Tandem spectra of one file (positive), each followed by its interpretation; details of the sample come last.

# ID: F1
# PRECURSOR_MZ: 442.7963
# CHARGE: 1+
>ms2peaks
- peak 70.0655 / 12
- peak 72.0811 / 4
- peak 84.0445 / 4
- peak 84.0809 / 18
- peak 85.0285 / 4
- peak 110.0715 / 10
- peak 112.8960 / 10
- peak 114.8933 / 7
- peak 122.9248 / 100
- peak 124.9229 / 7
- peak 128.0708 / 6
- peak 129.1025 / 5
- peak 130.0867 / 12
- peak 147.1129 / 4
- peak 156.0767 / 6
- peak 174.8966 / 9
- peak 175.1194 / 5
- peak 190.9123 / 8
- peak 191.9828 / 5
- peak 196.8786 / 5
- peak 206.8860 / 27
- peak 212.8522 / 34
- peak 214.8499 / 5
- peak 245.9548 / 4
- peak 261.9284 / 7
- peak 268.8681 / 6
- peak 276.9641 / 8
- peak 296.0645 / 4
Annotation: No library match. No formula scored well. Small ions: 130.0867 C6H12NO2+, 84.0809 C5H10N+, 70.0655 C4H8N+. Commonly read as 84.0809 (lysine or pipecolate immonium), though other structures fit. RT 0.2 min.

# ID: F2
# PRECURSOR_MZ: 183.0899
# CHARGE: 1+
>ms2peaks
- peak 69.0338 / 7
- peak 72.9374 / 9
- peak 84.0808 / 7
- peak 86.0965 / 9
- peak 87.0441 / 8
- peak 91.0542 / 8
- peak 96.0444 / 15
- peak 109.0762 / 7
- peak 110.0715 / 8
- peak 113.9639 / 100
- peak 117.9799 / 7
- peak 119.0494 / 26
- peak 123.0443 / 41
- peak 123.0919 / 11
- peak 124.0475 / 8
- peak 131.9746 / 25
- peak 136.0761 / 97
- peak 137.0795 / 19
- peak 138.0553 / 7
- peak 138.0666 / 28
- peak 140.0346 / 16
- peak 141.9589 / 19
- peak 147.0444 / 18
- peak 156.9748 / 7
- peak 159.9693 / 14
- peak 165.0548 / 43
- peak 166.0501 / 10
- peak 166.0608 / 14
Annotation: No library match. No formula scored well. Small ions: 138.0666 C6H8N3O+, 136.0761 C8H10NO+, 123.0443 C7H7O2+. Commonly read as 136.0761 (tyrosine immonium), though other structures fit. RT 0.3 min.

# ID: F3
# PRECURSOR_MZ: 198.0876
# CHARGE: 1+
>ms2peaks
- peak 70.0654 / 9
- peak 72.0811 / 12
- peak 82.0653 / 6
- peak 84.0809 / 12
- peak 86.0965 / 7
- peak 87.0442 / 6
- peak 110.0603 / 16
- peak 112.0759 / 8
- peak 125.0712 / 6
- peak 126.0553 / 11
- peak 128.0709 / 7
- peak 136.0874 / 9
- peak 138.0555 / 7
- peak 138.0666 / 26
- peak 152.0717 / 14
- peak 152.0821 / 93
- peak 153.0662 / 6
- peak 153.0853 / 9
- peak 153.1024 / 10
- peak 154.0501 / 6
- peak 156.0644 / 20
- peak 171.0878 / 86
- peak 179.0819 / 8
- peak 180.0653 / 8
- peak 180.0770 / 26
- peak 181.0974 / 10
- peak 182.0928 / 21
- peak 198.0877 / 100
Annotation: Ion C8H12N3O3+, likely [M+H]+ of C8H11N3O3; structure open. Confidence 0.75. RT 0.4 min.
Ranked candidates for C8H11N3O3 [M+H]+: N-Acetylhistidine, CC(=O)NC(Cc1cnc[nH]1)C(=O)O: 0.11 | 3-(2-amino-4-methyl-6-oxo-1H-pyrimidin-5-yl)propanoic acid, Cc1nc(N)[nH]c(=O)c1CCC(=O)O: 0.05 | other: 0.84

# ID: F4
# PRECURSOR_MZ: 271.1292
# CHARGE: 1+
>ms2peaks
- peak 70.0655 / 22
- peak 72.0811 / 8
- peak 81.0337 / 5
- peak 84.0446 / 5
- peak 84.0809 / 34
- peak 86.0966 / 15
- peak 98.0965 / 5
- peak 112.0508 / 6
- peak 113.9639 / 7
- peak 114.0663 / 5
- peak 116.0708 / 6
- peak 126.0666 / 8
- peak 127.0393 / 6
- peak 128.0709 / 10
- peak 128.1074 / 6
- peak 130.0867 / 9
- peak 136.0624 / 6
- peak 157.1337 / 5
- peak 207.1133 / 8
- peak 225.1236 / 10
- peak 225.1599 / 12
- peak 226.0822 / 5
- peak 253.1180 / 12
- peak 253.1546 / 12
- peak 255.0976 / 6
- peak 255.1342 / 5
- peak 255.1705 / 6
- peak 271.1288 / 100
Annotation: Best ion formula, uncertain: C12H19N2O5+. Confidence 0.82. RT 0.4 min.

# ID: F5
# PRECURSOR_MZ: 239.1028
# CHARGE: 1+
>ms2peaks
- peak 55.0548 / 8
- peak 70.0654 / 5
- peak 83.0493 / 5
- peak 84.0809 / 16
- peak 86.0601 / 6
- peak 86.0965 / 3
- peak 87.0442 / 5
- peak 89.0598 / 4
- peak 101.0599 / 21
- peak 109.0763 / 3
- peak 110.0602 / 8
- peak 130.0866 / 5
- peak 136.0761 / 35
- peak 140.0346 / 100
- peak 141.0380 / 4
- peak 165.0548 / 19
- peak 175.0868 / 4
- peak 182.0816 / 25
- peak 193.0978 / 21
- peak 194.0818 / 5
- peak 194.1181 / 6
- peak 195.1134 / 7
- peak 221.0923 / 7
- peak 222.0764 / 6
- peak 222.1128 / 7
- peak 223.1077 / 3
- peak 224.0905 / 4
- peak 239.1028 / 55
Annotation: [M+H]+ of C11H14N2O4; a weak lead is Gly-Tyr, NCC(=O)NC(Cc1ccc(O)cc1)C(=O)O or something close to it. Class: Carboxylic acids and derivatives. Confidence 0.63. RT 0.4 min.
Ranked candidates for C11H14N2O4 [M+H]+: Gly-Tyr, NCC(=O)NC(Cc1ccc(O)cc1)C(=O)O: 0.63 | other: 0.37

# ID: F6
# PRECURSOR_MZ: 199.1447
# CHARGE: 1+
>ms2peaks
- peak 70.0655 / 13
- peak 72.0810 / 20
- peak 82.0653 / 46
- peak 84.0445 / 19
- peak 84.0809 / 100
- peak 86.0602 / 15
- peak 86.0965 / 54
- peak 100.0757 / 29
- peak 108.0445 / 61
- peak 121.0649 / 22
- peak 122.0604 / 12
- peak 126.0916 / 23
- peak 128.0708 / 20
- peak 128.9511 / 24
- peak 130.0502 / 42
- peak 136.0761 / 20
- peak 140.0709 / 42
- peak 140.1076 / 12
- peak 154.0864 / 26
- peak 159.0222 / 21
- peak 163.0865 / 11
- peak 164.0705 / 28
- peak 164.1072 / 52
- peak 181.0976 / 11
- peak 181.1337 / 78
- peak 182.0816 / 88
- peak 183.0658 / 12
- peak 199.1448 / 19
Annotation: Best ion formula, uncertain: C10H19N2O2+. Confidence 0.53. RT 0.5 min.

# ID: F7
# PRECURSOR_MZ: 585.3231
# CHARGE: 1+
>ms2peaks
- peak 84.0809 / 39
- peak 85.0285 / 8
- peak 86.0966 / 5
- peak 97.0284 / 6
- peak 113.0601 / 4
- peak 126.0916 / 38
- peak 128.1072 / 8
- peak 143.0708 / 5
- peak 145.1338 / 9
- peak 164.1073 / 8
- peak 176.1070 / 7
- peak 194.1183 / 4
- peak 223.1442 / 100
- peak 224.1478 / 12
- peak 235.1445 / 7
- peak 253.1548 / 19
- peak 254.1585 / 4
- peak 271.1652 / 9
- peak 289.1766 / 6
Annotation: Best ion formula, uncertain: C25H49N2O13+. Confidence 0.77. RT 0.6 min.

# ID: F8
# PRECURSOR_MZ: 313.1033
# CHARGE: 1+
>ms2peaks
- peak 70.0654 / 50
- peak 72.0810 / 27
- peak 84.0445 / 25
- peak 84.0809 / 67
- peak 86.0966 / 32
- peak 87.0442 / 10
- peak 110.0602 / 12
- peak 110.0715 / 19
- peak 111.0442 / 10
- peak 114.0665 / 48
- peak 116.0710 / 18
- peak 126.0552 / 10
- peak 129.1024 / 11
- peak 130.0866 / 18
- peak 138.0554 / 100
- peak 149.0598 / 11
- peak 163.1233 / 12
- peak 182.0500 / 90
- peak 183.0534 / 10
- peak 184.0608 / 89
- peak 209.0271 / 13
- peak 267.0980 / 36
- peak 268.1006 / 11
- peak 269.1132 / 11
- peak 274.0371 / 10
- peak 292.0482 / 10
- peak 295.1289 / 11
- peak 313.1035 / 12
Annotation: Best ion formula, uncertain: C13H17N2O7+. Confidence 0.61. RT 0.6 min.
Ranked candidates for C13H16N2O7 [M+H]+: O=C(Nc1ccccc1)ON=C1OC(CO)C(O)C(O)C1O: 0.10 | other: 0.90

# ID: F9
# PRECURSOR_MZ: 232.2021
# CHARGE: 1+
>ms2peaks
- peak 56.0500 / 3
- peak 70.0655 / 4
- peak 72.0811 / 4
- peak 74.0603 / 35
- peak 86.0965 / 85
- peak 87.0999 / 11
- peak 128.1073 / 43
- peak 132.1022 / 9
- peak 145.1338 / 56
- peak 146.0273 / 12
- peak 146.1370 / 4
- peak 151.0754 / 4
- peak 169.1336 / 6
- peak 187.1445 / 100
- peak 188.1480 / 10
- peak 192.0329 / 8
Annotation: Ion C11H26N3O2+, likely [M+NH4]+ of C11H22N2O2; structure open. Class: Carboxylic acids and derivatives. Confidence 0.87. RT 0.7 min.

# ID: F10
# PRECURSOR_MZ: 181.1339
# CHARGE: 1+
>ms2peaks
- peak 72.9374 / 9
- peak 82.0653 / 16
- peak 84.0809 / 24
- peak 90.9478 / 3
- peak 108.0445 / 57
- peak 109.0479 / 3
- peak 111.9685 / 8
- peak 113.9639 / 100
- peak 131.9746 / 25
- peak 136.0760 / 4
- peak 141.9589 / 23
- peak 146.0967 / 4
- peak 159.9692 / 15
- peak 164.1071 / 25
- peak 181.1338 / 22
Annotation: The ion is C10H17N2O+. Possibly formed in the source. Some main peaks are unassigned, so the spectrum may be mixed. RT 0.9 min.

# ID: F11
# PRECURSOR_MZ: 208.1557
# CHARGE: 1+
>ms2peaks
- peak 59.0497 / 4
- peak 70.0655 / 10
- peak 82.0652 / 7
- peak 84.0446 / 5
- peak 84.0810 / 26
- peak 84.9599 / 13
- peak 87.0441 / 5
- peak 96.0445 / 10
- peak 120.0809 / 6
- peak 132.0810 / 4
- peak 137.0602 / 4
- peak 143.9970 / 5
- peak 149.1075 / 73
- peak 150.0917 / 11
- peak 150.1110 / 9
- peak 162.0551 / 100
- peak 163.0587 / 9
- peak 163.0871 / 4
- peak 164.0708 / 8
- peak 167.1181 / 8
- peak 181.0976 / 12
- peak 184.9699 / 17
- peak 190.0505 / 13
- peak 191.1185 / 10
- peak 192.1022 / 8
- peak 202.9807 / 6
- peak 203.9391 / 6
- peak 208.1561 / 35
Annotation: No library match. No formula scored well. Small ions: 167.1181 C9H15N2O+, 150.0917 C9H12NO+, 149.1075 C9H13N2+. RT 1.0 min.

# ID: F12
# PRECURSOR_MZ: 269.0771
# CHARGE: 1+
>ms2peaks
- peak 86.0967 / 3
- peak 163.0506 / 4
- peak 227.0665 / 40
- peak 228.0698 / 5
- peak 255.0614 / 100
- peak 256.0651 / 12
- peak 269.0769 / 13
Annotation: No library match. Ranked ion formulas (unconfirmed): C11H13N2O6+ 0.89. Top candidate: [M+H]+ of C11H12N2O6. Losses from the precursor: C2H2O to 227.0665. RT 1.1 min.

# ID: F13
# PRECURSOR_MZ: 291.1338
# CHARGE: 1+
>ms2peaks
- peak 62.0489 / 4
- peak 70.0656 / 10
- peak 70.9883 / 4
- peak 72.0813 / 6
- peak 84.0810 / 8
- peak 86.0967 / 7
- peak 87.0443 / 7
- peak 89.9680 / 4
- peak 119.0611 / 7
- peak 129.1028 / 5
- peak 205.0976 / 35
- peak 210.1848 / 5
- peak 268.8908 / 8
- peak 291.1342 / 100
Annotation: Ion C15H19N2O4+, likely [M+H]+ of C15H18N2O4; structure open. Confidence 0.74. RT 1.2 min.

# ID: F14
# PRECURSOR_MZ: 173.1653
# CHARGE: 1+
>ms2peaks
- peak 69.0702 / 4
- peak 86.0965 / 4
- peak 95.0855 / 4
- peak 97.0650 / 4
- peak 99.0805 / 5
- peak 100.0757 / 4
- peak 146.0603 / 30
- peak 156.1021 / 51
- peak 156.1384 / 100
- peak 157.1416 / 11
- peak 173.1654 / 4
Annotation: Ion C9H21N2O+, likely [M+H]+ of C9H20N2O; structure open. Confidence 0.85. RT 1.3 min.
Ranked candidates for C9H20N2O [M+H]+: N-(3-aminopropyl)hexanamide, CCCCCC(=O)NCCCN (in silico): 0.13 | N-(3-aminopropyl)-2,3-dimethylbutanamide, CC(C)C(C)C(=O)NCCCN: 0.05 | N-(3-aminopropyl)-3-methylpentanamide, CCC(C)CC(=O)NCCCN: 0.03 | other: 0.79

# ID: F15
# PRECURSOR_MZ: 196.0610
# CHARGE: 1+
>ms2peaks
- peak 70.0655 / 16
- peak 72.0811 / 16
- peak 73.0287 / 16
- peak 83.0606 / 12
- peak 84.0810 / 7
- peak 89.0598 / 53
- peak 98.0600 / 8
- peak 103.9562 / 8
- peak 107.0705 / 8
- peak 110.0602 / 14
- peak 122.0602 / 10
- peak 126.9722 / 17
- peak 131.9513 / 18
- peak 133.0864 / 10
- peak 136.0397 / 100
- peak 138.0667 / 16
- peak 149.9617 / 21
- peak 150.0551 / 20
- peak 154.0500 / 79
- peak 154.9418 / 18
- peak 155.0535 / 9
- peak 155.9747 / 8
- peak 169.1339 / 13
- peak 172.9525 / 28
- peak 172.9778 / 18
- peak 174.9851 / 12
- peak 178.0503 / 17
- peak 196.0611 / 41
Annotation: Ion C9H10NO4+, likely [M+H]+ of C9H9NO4; structure open. RT 1.4 min.

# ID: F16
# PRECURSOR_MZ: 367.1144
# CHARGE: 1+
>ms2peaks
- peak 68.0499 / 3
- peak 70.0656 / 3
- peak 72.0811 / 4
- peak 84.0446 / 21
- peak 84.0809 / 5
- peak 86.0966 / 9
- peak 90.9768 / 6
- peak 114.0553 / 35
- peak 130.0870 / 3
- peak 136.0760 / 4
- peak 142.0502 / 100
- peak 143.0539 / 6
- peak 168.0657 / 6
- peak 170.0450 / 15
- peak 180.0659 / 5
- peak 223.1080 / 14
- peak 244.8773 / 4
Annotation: Best ion formula, uncertain: C16H19N2O8+. Confidence 0.61. RT 1.5 min.

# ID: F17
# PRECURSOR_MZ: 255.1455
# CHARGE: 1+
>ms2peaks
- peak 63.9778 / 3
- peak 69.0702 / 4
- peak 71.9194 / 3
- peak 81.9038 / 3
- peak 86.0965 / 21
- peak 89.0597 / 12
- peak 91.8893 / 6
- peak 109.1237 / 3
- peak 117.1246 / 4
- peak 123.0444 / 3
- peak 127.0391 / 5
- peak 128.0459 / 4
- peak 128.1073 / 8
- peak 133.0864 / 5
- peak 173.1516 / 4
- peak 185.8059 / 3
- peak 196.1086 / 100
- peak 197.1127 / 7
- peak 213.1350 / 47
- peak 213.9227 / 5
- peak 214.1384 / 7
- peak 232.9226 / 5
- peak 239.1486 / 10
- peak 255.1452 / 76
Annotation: Best ion formula, uncertain: C11H19N4O3+. Confidence 0.57. RT 1.7 min.

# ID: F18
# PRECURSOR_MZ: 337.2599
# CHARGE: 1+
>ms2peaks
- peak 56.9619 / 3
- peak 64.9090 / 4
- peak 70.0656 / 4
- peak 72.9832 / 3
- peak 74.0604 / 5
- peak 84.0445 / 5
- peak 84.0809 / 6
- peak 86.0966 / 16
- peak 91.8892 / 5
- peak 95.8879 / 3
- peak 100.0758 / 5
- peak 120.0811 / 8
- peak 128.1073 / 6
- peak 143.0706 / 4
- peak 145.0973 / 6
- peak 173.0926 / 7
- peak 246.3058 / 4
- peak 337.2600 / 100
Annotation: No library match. No formula scored well. Small ions: 128.1073 C7H14NO+, 120.0811 C8H10N+, 86.0966 C5H12N+. Commonly read as 120.0811 (phenylalanine immonium), 86.0966 (leucine or isoleucine immonium), though other structures fit. RT 1.7 min.

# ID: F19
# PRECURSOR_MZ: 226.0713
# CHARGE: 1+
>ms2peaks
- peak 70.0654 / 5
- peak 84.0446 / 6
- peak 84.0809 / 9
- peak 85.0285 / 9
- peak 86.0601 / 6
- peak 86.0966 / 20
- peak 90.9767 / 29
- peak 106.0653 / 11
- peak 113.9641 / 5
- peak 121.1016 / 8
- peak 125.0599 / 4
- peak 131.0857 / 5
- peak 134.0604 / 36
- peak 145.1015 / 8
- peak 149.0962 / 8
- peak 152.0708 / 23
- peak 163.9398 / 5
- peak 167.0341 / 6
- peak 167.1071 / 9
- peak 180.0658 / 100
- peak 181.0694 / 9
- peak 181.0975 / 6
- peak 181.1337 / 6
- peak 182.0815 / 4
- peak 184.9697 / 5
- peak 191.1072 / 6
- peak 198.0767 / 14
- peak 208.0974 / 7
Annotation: Ion C10H12NO5+, likely [M+H]+ of C10H11NO5; structure open. Class: Carboxylic acids and derivatives. Confidence 0.82. RT 2.0 min.
Ranked candidates for C10H11NO5 [M+H]+: 2-(2-formylpyrrol-1-yl)pentanedioic acid, O=Cc1cccn1C(CCC(=O)O)C(=O)O: 0.31 | other: 0.69
